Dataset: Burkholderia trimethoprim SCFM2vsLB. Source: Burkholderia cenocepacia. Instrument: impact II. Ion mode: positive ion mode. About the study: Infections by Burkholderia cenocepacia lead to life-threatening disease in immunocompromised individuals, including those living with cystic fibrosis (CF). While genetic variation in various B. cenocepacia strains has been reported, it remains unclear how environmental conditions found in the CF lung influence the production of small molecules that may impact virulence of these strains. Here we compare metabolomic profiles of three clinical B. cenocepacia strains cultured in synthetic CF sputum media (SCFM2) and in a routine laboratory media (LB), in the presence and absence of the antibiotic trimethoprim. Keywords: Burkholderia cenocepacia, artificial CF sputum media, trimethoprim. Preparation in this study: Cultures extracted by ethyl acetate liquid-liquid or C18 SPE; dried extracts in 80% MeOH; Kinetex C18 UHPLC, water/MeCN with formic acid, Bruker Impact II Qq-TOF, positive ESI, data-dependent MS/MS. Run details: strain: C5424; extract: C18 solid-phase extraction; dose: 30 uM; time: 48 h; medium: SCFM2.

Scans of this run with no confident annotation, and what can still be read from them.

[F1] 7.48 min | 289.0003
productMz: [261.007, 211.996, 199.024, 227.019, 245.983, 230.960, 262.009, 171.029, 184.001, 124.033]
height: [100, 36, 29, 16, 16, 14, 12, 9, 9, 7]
ion: ["C10H13O2S3+ (loss of CO)", null, "C9H11OS2+ (loss of C2H2O2S)", "C10H11O2S2+ (loss of CH2OS)", null, "C8H7O2S3+ (loss of C3H6O)", null, "C8H11S2+", null, null]
Result: Likely formula C11H12O3S3 ([M+H]+, ion C11H13O3S3+).
Possible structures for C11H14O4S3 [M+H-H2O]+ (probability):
CSc1c(O)c(SC)c(SC)c(O)c1CC(=O)O (0.11)
something else (0.89)

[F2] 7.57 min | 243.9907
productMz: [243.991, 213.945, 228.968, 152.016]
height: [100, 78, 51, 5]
ion: ["precursor", "C7H4NOS3+ (loss of C2H6)", null, "C7H6NOS+ (loss of C2H4S2)"]
Result: Ion formula probably C9H10NOS3+.
Possible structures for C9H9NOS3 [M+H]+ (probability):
CSc1nc2sc(C(C)=O)c(C)c2s1 (0.11)
something else (0.89)

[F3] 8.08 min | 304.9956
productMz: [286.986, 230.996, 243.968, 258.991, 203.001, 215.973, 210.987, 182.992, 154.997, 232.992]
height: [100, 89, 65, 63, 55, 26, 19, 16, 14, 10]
ion: ["C11H11O3S3+ (loss of H2O)", "C9H11OS3+ (loss of C2H2O3)", null, "C10H11O2S3+ (loss of CH2O2)", "C8H11S3+", null, "C9H7O2S2+ (loss of C2H6O2S)", "C8H7OS2+", "C7H7S2+", "C8H9O4S2+ (loss of C3H4S)"]
Result: Ion formula probably C11H13O4S3+.
Possible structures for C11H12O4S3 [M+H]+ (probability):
CSC1=C(CC(=O)O)C(=O)C(SC)=C(SC)C1=O (in silico) (0.12)
something else (0.88)
